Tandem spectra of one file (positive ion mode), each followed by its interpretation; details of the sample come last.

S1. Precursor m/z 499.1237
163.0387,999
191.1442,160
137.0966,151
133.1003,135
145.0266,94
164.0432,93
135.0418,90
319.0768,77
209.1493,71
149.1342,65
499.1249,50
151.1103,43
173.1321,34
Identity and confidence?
Tentatively Isochlorogenic acid A, O=C(C=Cc1ccc(O)c(O)c1)OC1CC(O)(C(=O)O)CC(OC(=O)C=Cc2ccc(O)c(O)c2)C1O (C25H24O12, [M+H-H2O]+). Class: Organooxygen compounds. This scan alone may not settle the call. tR 3.9 min.
Fragment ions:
- m/z 133.1003 C10H13+
- m/z 151.1103 C10H15O+
- m/z 163.0387 C9H7O3+
- m/z 499.1249 C25H23O11+ precursor
Possible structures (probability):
- 0.61 Isochlorogenic acid A, O=C(C=Cc1ccc(O)c(O)c1)OC1CC(O)(C(=O)O)CC(OC(=O)C=Cc2ccc(O)c(O)c2)C1O as [M+H-H2O]+
- 0.06 3,4-di-O-caffeoylquinic acid, O=C(C=Cc1ccc(O)c(O)c1)OC1CC(O)(C(=O)O)CC(O)C1OC(=O)C=Cc1ccc(O)c(O)c1 as [M+H-H2O]+
- 0.05 Cynarin, O=C(C=Cc1ccc(O)c(O)c1)OC1CC(OC(=O)C=Cc2ccc(O)c(O)c2)(C(=O)O)CC(O)C1O as [M+H-H2O]+
- 0.04 3,4-Dicaffeoyl-1,5-quinolactone, O=C(C=Cc1ccc(O)c(O)c1)OC1CC2(O)CC(OC2=O)C1OC(=O)C=Cc1ccc(O)c(O)c1 as [M+H]+
- 0.24 other

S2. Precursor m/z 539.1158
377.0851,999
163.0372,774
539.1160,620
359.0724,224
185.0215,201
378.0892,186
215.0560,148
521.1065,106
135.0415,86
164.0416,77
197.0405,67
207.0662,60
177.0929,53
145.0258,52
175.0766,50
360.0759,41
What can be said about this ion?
Composition C25H24NaO12+; not identified further. This scan alone may not settle the call. tR 4.1 min.

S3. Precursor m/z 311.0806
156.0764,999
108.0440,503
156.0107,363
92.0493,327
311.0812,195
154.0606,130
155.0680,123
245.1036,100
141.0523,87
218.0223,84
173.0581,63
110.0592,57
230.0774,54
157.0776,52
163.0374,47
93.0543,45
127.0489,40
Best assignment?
Likely Sulfadimethoxine, COc1cc(NS(=O)(=O)c2ccc(N)cc2)nc(OC)n1 (C12H14N4O4S, [M+H]+). Class: Benzene and substituted derivatives. tR 4.4 min.
Fragment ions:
- m/z 92.0493 C6H6N+ (piece *c1ccc(N)cc1)
- m/z 108.0440 C6H6NO+
- m/z 110.0592 C6H8NO+
- m/z 154.0606 C6H8N3O2+ (piece *Nc1cc(OC)nc(OC)n1)
- m/z 155.0680 C6H9N3O2+•
- m/z 156.0107 C6H6NO2S+ (piece *S(=O)(=O)c1ccc(N)cc1)
- m/z 156.0764 C6H10N3O2+ (piece *Nc1cc(OC)nc(OC)n1)
- m/z 218.0223 C6H8N3O4S+ (piece *S(=O)(=O)Nc1cc(OC)nc(OC)n1)
- m/z 311.0812 C12H15N4O4S+ precursor
Possible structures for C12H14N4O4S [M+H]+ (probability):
- 0.78 Sulfadimethoxine, COc1cc(NS(=O)(=O)c2ccc(N)cc2)nc(OC)n1
- 0.09 sulphamoprine, COc1cc(OC)nc(NS(=O)(=O)c2ccc(N)cc2)n1
- 0.05 Sulfadoxine, COc1ncnc(NS(=O)(=O)c2ccc(N)cc2)c1OC
- 0.08 other

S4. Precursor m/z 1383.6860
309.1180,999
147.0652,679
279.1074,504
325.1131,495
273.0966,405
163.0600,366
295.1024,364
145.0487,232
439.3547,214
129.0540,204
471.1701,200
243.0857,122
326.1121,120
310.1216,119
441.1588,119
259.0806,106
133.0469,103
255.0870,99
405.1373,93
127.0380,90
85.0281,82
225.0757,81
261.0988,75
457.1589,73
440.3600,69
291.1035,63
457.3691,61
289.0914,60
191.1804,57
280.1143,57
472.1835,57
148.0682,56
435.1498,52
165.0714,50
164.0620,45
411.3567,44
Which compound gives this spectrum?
Tentatively CC1OC(OC2C(OC3CCC4(C)C(CCC5(C)C4CC=C4C6CC(C)(C)CCC6(C(=O)OC6OC(COC7OC(CO)C(O)C(O)C7O)C(O)C(O)C6O)CCC45C)C3(C)C)OCC(O)C2O)C(O)C(OC2OC(CO)C(OC3OC(CO)C(O)C(O)C3O)C(O)C2O)C1O or a related isomer (C65H106O31, [M+H]+). Class: Prenol lipids. tR 5.0 min.
Fragment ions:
- m/z 85.0281 C4H5O2+
- m/z 127.0380 C6H7O3+
- m/z 129.0540 C6H9O3+
- m/z 145.0487 C6H9O4+
- m/z 147.0652 C6H11O4+
- m/z 163.0600 C6H11O5+
- m/z 225.0757 C11H13O5+
- m/z 243.0857 C11H15O6+
- m/z 259.0806 C11H15O7+
- m/z 273.0966 C12H17O7+
- m/z 279.1074 C11H19O8+
- m/z 289.0914 C12H17O8+
- m/z 295.1024 C11H19O9+
- m/z 309.1180 C12H21O9+
- m/z 325.1131 C12H21O10+
- m/z 326.1121 C19H18O5+•
- m/z 405.1373 C17H25O11+
- m/z 435.1498 C18H27O12+
- m/z 439.3547 C30H47O2+
- m/z 441.1588 C17H29O13+
- m/z 457.1589 C35H21O+
- m/z 471.1701 C18H31O14+
Possible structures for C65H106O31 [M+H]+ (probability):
- 0.06 CC1OC(OC2C(OC3CCC4(C)C(CCC5(C)C4CC=C4C6CC(C)(C)CCC6(C(=O)OC6OC(COC7OC(CO)C(O)C(O)C7O)C(O)C(O)C6O)CCC45C)C3(C)C)OCC(O)C2O)C(O)C(OC2OC(CO)C(OC3OC(CO)C(O)C(O)C3O)C(O)C2O)C1O
- 0.05 CC1OC(OC2C(CO)OC(OCC3OC(OC(=O)C45CCC(C)(C)CC4C4=CCC6C7(C)CCC(OC8OCC(OC9OC(CO)C(O)C(O)C9O)C(O)C8OC8OC(CO)C(O)C(O)C8O)C(C)(C)C7CCC6(C)C4(C)CC5)C(O)C(O)C3O)C(O)C2O)C(O)C(O)C1O
- 0.89 other

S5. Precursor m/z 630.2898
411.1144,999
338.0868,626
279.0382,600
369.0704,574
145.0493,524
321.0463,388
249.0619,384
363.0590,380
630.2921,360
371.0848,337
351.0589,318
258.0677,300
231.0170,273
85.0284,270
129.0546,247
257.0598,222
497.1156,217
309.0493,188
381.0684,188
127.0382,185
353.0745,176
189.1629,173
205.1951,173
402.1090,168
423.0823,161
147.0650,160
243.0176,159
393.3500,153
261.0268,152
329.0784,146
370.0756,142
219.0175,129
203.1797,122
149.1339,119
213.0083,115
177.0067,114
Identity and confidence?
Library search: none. Formula: undetermined. Low-mass fragments fit 129.0546 C6H9O3+, 85.0284 C4H5O2+. tR 5.1 min.

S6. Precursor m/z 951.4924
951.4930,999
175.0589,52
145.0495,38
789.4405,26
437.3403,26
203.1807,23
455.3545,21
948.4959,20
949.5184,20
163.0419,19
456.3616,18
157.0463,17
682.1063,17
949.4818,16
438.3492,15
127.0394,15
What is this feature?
Tentative composition C47H76NaO18+. tR 5.1 min.
Fragment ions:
- m/z 127.0394 C6H7O3+
- m/z 145.0495 C6H9O4+
- m/z 157.0463 C5H10NaO4+
- m/z 175.0589 C7H11O5+
- m/z 437.3403 C30H45O2+
- m/z 438.3492 C30H46O2+•
- m/z 951.4930 C47H76NaO18+ precursor
Possible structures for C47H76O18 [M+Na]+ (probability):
- 0.10 Medicoside F, CC1(C)CCC2(C(=O)OC3OC(CO)C(O)C(O)C3O)CCC3(C)C(=CCC4C5(C)CCC(OC6OCC(O)C(O)C6OC6OC(CO)C(O)C(O)C6O)C(C)(CO)C5CCC43C)C2C1
- 0.90 other

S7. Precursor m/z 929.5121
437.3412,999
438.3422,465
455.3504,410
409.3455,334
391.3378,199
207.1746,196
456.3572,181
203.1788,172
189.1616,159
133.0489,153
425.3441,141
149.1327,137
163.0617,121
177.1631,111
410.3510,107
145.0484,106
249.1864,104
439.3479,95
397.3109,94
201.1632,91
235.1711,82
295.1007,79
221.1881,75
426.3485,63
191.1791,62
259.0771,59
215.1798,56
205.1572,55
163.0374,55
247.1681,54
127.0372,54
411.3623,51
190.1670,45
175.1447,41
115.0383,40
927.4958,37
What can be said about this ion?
C47H77O18+; most likely C47H76O18 as [M+H]+. No structure assigned. Class: Prenol lipids. tR 5.2 min.
Fragment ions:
- m/z 133.0489 C5H9O4+
- m/z 145.0484 C6H9O4+
- m/z 149.1327 C11H17+
- m/z 163.0374 C9H7O3+
- m/z 177.1631 C13H21+
- m/z 191.1791 C14H23+
- m/z 201.1632 C15H21+
- m/z 203.1788 C15H23+
- m/z 205.1572 C14H21O+
- m/z 247.1681 C16H23O2+
- m/z 295.1007 C11H19O9+
- m/z 409.3455 C29H45O+
- m/z 411.3623 C29H47O+
- m/z 437.3412 C30H45O2+
- m/z 455.3504 C30H47O3+
- m/z 456.3572 C30H48O3+•
Possible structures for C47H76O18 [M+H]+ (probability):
- 0.04 Medicoside F, CC1(C)CCC2(C(=O)OC3OC(CO)C(O)C(O)C3O)CCC3(C)C(=CCC4C5(C)CCC(OC6OCC(O)C(O)C6OC6OC(CO)C(O)C(O)C6O)C(C)(CO)C5CCC43C)C2C1
- 0.04 CC1(C)CCC2(C(=O)O)CCC3(C)C(=CCC4C5(C)CCC(OC6OCC(O)C(O)C6OC6OC(CO)C(O)C(OC7OC(CO)C(O)C(O)C7O)C6O)C(C)(CO)C5CCC43C)C2C1
- 0.04 CC1(C)CCC2(C(=O)O)CCC3(C)C(=CCC4C5(C)CCC(OC6OCC(OC7OC(CO)C(OC8OC(CO)C(O)C(O)C8O)C(O)C7O)C(O)C6O)C(C)(CO)C5CCC43C)C2C1
- 0.88 other

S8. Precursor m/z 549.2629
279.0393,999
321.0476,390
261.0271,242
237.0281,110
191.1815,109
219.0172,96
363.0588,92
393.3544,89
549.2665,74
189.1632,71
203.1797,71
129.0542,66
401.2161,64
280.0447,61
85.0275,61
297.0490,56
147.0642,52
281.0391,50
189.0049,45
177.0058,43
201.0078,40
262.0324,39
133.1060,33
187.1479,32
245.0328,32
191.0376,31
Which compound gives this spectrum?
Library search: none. Formula: undetermined. Low-mass fragments fit 129.0542 C6H9O3+, 85.0275 C4H5O2+. tR 5.3 min.

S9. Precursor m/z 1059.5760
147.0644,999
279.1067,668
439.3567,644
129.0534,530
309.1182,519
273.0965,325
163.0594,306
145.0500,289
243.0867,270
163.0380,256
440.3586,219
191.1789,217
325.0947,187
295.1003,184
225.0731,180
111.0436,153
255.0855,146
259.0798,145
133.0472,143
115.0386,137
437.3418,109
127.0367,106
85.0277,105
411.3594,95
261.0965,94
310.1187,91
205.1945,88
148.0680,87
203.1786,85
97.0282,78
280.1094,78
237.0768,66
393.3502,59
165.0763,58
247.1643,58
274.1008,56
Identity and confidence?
C53H87O21+; most likely C53H86O21 as [M+H]+. No structure assigned. Class: Prenol lipids. tR 5.3 min.
Fragment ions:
- m/z 85.0277 C4H5O2+
- m/z 97.0282 C5H5O2+
- m/z 111.0436 C6H7O2+
- m/z 115.0386 C5H7O3+
- m/z 129.0534 C6H9O3+
- m/z 145.0500 C6H9O4+
- m/z 147.0644 C6H11O4+
- m/z 163.0380 C9H7O3+
- m/z 163.0594 C6H11O5+
- m/z 191.1789 C14H23+
- m/z 203.1786 C15H23+
- m/z 205.1945 C15H25+
- m/z 255.0855 C12H15O6+
- m/z 259.0798 C11H15O7+
- m/z 261.0965 C11H17O7+
- m/z 273.0965 C12H17O7+
- m/z 279.1067 C11H19O8+
- m/z 295.1003 C11H19O9+
- m/z 309.1182 C12H21O9+
- m/z 393.3502 C29H45+
- m/z 411.3594 C29H47O+
- m/z 439.3567 C30H47O2+
Possible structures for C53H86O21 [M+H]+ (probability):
- 0.12 Pulchinenoside E2, CC1OC(OC2C(OC3CCC4(C)C(CCC5(C)C4CC=C4C6CC(C)(C)CCC6(C(=O)O)CCC45C)C3(C)C)OCC(O)C2O)C(O)C(OC2OC(CO)C(OC3OC(CO)C(O)C(O)C3O)C(O)C2O)C1O
- 0.06 CC1OC(OC2C(OC3C(OC4CCC5(C)C(CCC6(C)C5CC=C5C7CC(C)(C)CCC7(C(=O)OC7OC(CO)C(O)C(O)C7O)CCC56C)C4(C)C)OCC(O)C3O)OC(CO)C(O)C2O)C(O)C(O)C1O
- 0.82 other

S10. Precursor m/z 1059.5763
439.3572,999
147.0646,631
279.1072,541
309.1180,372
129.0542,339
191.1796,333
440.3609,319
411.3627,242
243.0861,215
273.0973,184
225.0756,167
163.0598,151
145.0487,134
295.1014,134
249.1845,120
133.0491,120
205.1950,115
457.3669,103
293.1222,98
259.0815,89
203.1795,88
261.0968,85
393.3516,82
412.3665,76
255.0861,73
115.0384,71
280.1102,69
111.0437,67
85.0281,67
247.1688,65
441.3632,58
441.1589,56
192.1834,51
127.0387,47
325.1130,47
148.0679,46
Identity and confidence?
C53H87O21+; most likely C53H86O21 as [M+H]+. No structure assigned. Class: Prenol lipids. tR 5.4 min.
Fragment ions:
- m/z 85.0281 C4H5O2+
- m/z 111.0437 C6H7O2+
- m/z 115.0384 C5H7O3+
- m/z 127.0387 C6H7O3+
- m/z 129.0542 C6H9O3+
- m/z 133.0491 C5H9O4+
- m/z 145.0487 C6H9O4+
- m/z 147.0646 C6H11O4+
- m/z 163.0598 C6H11O5+
- m/z 191.1796 C14H23+
- m/z 203.1795 C15H23+
- m/z 205.1950 C15H25+
- m/z 225.0756 C11H13O5+
- m/z 243.0861 C11H15O6+
- m/z 247.1688 C16H23O2+
- m/z 249.1845 C16H25O2+
- m/z 255.0861 C12H15O6+
- m/z 259.0815 C11H15O7+
- m/z 261.0968 C11H17O7+
- m/z 279.1072 C11H19O8+
- m/z 293.1222 C12H21O8+
- m/z 295.1014 C11H19O9+
- m/z 309.1180 C12H21O9+
- m/z 325.1130 C12H21O10+
- m/z 393.3516 C29H45+
- m/z 439.3572 C30H47O2+
- m/z 441.1589 C17H29O13+
- m/z 457.3669 C30H49O3+
Possible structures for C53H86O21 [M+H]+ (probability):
- 0.12 Pulchinenoside E2, CC1OC(OC2C(OC3CCC4(C)C(CCC5(C)C4CC=C4C6CC(C)(C)CCC6(C(=O)O)CCC45C)C3(C)C)OCC(O)C2O)C(O)C(OC2OC(CO)C(OC3OC(CO)C(O)C(O)C3O)C(O)C2O)C1O
- 0.06 CC1OC(OC2C(OC3C(OC4CCC5(C)C(CCC6(C)C5CC=C5C7CC(C)(C)CCC7(C(=O)OC7OC(CO)C(O)C(O)C7O)CCC56C)C4(C)C)OCC(O)C3O)OC(CO)C(O)C2O)C(O)C(O)C1O
- 0.82 other

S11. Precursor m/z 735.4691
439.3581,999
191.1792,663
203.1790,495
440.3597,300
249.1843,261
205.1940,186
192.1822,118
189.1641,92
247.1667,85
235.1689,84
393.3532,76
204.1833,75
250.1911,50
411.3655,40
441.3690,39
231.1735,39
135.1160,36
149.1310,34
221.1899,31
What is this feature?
Composition C41H67O11+; not identified further. tR 5.5 min.
Fragment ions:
- m/z 191.1792 C14H23+
- m/z 203.1790 C15H23+
- m/z 205.1940 C15H25+
- m/z 235.1689 C15H23O2+
- m/z 249.1843 C16H25O2+

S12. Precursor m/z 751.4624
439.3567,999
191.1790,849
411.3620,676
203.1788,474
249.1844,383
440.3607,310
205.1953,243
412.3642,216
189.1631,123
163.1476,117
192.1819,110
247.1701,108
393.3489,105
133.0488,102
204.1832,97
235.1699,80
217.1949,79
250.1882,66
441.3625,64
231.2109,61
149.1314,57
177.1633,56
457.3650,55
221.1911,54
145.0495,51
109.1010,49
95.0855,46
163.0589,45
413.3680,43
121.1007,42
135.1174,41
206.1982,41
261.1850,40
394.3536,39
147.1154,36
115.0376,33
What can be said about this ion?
C41H67O12+; most likely C41H66O12 as [M+H]+. No structure assigned. Class: Prenol lipids. tR 5.5 min.
Fragment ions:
- m/z 95.0855 C7H11+
- m/z 109.1010 C8H13+
- m/z 121.1007 C9H13+
- m/z 133.0488 C5H9O4+
- m/z 145.0495 C6H9O4+
- m/z 149.1314 C11H17+
- m/z 163.0589 C6H11O5+
- m/z 163.1476 C12H19+
- m/z 177.1633 C13H21+
- m/z 189.1631 C14H21+
- m/z 191.1790 C14H23+
- m/z 203.1788 C15H23+
- m/z 205.1953 C15H25+
- m/z 217.1949 C16H25+
- m/z 231.2109 C17H27+
- m/z 249.1844 C16H25O2+
- m/z 393.3489 C29H45+
- m/z 411.3620 C29H47O+
- m/z 439.3567 C30H47O2+
- m/z 457.3650 C30H49O3+
Possible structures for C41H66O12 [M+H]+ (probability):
- 0.15 Saponin PE, CC1(C)CCC2(C(=O)O)CCC3(C)C(=CCC4C5(C)CCC(OC6OCC(O)C(O)C6OC6OC(CO)C(O)C(O)C6O)C(C)(C)C5CCC43C)C2C1
- 0.04 CC1(C)CCC2(C(=O)OC3OC(COC4OCC(O)C(O)C4O)C(O)C(O)C3O)CCC3(C)C(=CCC4C5(C)CCC(O)C(C)(C)C5CCC43C)C2C1
- 0.03 CC1(C)CCC2(C(=O)O)CCC3(C)C(=CCC4C5(C)CCC(OC6OC(COC7OC(CO)C(O)C7O)C(O)C(O)C6O)C(C)(C)C5CCC43C)C2C1
- 0.03 Oleanolic acid 3-[glucosyl-(1->4)-xyloside], CC1(C)CCC2(C(=O)O)CCC3(C)C(=CCC4C5(C)CCC(OC6OCC(OC7OC(CO)C(O)C(O)C7O)C(O)C6O)C(C)(C)C5CCC43C)C2C1
- 0.75 other

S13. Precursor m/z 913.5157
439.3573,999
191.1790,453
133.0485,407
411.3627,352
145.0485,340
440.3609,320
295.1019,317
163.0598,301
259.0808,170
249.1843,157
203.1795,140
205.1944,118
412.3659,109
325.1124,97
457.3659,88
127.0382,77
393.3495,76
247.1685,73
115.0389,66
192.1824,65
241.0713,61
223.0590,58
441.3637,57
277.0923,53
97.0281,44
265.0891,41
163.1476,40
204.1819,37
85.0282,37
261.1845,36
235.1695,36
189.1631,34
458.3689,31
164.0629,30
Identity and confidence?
Tentatively CC1(C)CCC2(C(=O)O)CCC3(C)C(=CCC4C5(C)CCC(OC6OCC(O)C(OC7OC(CO)C(O)C(O)C7OC7OC(CO)C(O)C(O)C7O)C6O)C(C)(C)C5CCC43C)C2C1 or a related isomer (C47H76O17, [M+H]+). tR 5.6 min.
Fragment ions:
- m/z 97.0281 C5H5O2+
- m/z 115.0389 C5H7O3+
- m/z 127.0382 C6H7O3+
- m/z 133.0485 C5H9O4+
- m/z 145.0485 C6H9O4+
- m/z 163.0598 C6H11O5+
- m/z 191.1790 C14H23+
- m/z 203.1795 C15H23+
- m/z 205.1944 C15H25+
- m/z 223.0590 C11H11O5+
- m/z 247.1685 C16H23O2+
- m/z 249.1843 C16H25O2+
- m/z 259.0808 C11H15O7+
- m/z 295.1019 C11H19O9+
- m/z 325.1124 C12H21O10+
- m/z 393.3495 C29H45+
- m/z 439.3573 C30H47O2+
- m/z 457.3659 C30H49O3+

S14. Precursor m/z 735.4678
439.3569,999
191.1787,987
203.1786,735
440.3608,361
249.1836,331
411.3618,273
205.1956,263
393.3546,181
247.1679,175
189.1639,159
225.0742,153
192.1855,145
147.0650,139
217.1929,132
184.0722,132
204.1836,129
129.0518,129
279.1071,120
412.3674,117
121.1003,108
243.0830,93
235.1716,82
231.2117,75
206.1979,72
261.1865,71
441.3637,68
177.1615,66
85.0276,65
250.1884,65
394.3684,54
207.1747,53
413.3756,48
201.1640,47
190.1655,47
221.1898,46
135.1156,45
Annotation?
Tentatively beta-Hederin, CC1OC(OC2C(OC3CCC4(C)C(CCC5(C)C4CC=C4C6CC(C)(C)CCC6(C(=O)O)CCC45C)C3(C)C)OCC(O)C2O)C(O)C(O)C1O or a related isomer (C41H66O11, [M+H]+). Class: Prenol lipids. tR 5.7 min.
Fragment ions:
- m/z 85.0276 C4H5O2+
- m/z 121.1003 C9H13+
- m/z 135.1156 C10H15+
- m/z 147.0650 C6H11O4+
- m/z 184.0722 C9H12O4+•
- m/z 189.1639 C14H21+
- m/z 191.1787 C14H23+
- m/z 201.1640 C15H21+
- m/z 203.1786 C15H23+
- m/z 221.1898 C15H25O+
- m/z 225.0742 C11H13O5+
- m/z 247.1679 C16H23O2+
- m/z 249.1836 C16H25O2+
- m/z 279.1071 C11H19O8+
- m/z 411.3618 C29H47O+
- m/z 413.3756 C29H49O+
- m/z 439.3569 C30H47O2+
Possible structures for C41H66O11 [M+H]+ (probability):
- 0.22 beta-Hederin, CC1OC(OC2C(OC3CCC4(C)C(CCC5(C)C4CC=C4C6CC(C)(C)CCC6(C(=O)O)CCC45C)C3(C)C)OCC(O)C2O)C(O)C(O)C1O
- 0.03 CC1OC(OC2C(O)COC(OC3CCC4(C)C(CCC5(C)C4CC=C4C6CC(C)(C)CCC6(C(=O)O)CCC45C)C3(C)C)C2O)C(O)C(O)C1O
- 0.75 other

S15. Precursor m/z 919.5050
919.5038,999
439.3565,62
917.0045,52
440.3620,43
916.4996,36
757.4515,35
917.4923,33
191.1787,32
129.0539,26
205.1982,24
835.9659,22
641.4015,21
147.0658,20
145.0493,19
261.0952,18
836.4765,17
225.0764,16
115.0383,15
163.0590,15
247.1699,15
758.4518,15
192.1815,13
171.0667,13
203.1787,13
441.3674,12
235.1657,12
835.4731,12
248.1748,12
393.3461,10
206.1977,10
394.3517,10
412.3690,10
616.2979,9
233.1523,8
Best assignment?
C47H76NaO16+; most likely C47H76O16 as [M+Na]+. No structure assigned. tR 5.7 min.

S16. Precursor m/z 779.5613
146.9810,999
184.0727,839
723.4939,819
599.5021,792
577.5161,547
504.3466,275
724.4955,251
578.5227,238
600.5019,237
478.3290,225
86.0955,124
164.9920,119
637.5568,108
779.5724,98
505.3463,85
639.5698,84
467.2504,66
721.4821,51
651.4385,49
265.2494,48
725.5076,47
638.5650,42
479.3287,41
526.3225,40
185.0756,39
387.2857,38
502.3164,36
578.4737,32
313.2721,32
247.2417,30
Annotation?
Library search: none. Formula: undetermined. Neutral losses: C4H8 to 723.4939. Low-mass fragments fit 86.0955 C5H12N+. tR 7.4 min.

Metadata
Source given for the study: food fermentation metagenome
MS platform: maXis
Preparation in this study: Standard ethanol extraction of foods; C18 reversed-phase UHPLC on Bruker maXis Impact QTOF, positive polarity data-dependent MS/MS.
Study design: Global FoodOmics study of food samples including chocolate, tea, egg, dairy and others from a plate of fermented or ethanol-extracted foods. Runs are different food items analysed by LC-MS/MS, plus solvent blanks and standards. The design is a survey of food types rather than a treatment comparison.
Extract: ethanol
Method: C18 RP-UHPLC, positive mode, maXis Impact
Project: GFOP - Food - Plate6 chocolate tea egg
